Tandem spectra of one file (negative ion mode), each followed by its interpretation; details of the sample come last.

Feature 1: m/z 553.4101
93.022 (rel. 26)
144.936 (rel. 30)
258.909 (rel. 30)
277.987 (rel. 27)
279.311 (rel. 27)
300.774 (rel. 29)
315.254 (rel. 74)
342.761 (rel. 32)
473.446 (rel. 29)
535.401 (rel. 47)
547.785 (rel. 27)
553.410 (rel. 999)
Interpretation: Tentative composition C32H57O7-.

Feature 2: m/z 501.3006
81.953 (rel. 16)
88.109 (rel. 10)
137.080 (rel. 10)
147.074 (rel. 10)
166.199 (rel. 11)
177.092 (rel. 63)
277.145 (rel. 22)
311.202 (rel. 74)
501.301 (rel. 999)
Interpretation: Tentative composition C33H41O4-. (p = 0.75).
Peaks:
177.092: C11H13O2-
277.145: C16H21O4-
311.202: C21H27O2-
501.301: precursor

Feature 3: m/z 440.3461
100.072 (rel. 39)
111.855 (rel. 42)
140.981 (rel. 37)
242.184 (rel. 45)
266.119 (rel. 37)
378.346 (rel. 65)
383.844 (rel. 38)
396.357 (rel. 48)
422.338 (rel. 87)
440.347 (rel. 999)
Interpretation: Composition C26H47O5-; not identified further. The selected precursor is its M+1 isotope peak.

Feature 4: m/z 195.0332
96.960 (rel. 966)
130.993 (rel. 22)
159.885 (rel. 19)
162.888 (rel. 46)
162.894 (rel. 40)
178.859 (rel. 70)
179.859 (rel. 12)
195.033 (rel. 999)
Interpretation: Ion C6H11O5S-, likely [M-H]- of C6H12O5S; structure open. (p = 0.90).
Peaks:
96.960: HO4S-
195.033: precursor
Chance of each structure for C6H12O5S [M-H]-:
2-hydroxyhex-5-enyl hydrogen sulfate, C=CCCC(O)COS(=O)(=O)O: 5%
6-methyl-2,2-dioxo-1,3,2-dioxathiocan-6-ol, CC1(O)CCOS(=O)(=O)OCC1: 4%
CC1(CCCOS(=O)(=O)O)CO1 (in silico): 3%
none of these: 88%

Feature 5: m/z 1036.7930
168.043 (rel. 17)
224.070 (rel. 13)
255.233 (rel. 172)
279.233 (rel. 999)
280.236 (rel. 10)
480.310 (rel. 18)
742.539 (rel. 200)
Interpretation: Tentative composition C60H111NO10P-. (p = 0.51).
Peaks:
255.233: C16H31O2-
279.233: C18H31O2-
742.539: C41H77NO8P-

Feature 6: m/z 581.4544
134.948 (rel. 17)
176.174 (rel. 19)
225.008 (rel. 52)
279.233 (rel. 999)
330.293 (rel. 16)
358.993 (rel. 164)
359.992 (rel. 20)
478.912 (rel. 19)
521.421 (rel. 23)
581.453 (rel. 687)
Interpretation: Ion C36H62NaO4-, likely [M+Na-2H]- of C36H64O4; structure open. This ion alone may not settle the call. (p = 0.75).
Peaks:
279.233: C18H31O2-
581.453: precursor

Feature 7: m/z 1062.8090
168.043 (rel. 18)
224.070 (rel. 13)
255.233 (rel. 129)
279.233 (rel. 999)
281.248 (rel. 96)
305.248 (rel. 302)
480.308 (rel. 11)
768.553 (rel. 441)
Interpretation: Tentative composition C62H113NO10P-. Likely class: Glycerophospholipids. (p = 0.85).
Peaks:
255.233: C16H31O2-
279.233: C18H31O2-
281.248: C18H33O2-
305.248: C20H33O2-
768.553: C43H79NO8P-

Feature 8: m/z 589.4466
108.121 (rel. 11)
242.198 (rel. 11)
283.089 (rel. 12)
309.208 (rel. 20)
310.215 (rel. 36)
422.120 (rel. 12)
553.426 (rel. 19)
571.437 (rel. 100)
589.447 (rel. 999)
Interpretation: Tentative composition C36H61O6-. (p = 0.87).
Peaks:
309.208: C18H29O4-
310.215: C18H30O4-•
553.426: C36H57O4-
571.437: C36H59O5-
589.447: precursor

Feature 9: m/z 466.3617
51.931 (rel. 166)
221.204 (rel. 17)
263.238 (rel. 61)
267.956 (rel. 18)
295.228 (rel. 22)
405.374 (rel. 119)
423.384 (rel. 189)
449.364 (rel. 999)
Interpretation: Tentative composition C28H49O5-. The selected precursor is its M+1 isotope peak.

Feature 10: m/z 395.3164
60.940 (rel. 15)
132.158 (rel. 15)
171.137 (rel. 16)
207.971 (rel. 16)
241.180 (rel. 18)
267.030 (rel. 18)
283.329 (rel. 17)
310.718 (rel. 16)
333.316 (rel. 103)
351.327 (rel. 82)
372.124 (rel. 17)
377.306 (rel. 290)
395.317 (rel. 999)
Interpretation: A weak lead: FA 24:2;O2, C24H44O4, [M-H]-. (p = 0.53).
Peaks:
241.180: C14H25O3-
333.316: C23H41O-
351.327: C23H43O2-
377.306: C24H41O3-
395.317: precursor

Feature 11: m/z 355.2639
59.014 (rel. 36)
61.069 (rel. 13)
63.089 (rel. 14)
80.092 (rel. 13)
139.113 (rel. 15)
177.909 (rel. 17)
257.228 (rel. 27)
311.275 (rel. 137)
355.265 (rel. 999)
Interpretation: A weak lead: FA 24:6, C24H36O2, [M-H]-. (p = 0.60).
Peaks:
59.014: C2H3O2-
139.113: C9H15O-
257.228: C19H29-
311.275: C23H35-
355.265: precursor

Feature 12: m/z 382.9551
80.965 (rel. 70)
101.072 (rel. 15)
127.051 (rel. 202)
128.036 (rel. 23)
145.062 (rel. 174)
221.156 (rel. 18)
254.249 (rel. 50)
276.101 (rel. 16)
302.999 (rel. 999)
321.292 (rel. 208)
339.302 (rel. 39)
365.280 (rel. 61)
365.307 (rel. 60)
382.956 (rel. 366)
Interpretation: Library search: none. No formula scored well. Precursor loses SO3 to 302.999.

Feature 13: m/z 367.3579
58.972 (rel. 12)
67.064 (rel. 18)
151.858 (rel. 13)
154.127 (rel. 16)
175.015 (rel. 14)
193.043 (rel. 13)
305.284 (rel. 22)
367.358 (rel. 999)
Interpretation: Ion C24H47O2-, likely [M-H]- of C24H48O2; structure open.

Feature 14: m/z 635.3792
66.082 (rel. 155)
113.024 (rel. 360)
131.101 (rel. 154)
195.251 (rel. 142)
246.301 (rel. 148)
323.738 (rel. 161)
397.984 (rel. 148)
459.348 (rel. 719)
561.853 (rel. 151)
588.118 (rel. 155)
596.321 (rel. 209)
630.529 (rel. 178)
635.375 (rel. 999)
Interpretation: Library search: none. No formula scored well. Precursor loses C6H8O6 to 459.348.

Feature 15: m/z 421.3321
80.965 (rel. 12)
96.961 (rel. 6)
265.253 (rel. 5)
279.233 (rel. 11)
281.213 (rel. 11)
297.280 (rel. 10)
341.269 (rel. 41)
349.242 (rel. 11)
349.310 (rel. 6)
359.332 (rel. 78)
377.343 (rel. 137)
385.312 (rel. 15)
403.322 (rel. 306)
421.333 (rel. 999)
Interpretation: A weak lead: FA 26:3;O2, C26H46O4, [M-H]-. (p = 0.51).
Peaks:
341.269: C20H37O4-
359.332: C25H43O-
377.343: C25H45O2-
385.312: C26H41O2-
403.322: C26H43O3-
421.333: precursor

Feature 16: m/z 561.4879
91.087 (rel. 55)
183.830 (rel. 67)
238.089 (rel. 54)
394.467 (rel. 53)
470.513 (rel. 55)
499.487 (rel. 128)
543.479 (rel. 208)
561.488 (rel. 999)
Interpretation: Composition C36H65O4-; not identified further.

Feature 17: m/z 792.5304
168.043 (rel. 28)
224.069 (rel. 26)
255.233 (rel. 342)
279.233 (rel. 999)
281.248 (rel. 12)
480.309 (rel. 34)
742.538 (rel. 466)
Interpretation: A weak lead: PC 34:2, C42H80NO8P, [M+Cl]-. (p = 0.53).
Peaks:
255.233: C16H31O2-
279.233: C18H31O2-

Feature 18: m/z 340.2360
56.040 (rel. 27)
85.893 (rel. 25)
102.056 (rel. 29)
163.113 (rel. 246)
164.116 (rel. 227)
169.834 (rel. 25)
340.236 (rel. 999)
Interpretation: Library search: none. No formula scored well.

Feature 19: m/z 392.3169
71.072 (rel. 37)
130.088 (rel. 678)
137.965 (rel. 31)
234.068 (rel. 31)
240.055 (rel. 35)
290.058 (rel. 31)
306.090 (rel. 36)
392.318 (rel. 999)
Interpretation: Likely the lipid FA 18:2 amide of leucine (C24H43NO3, [M-H]-). (p = 0.71).
Peaks:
130.088: C6H12NO2-
392.318: precursor
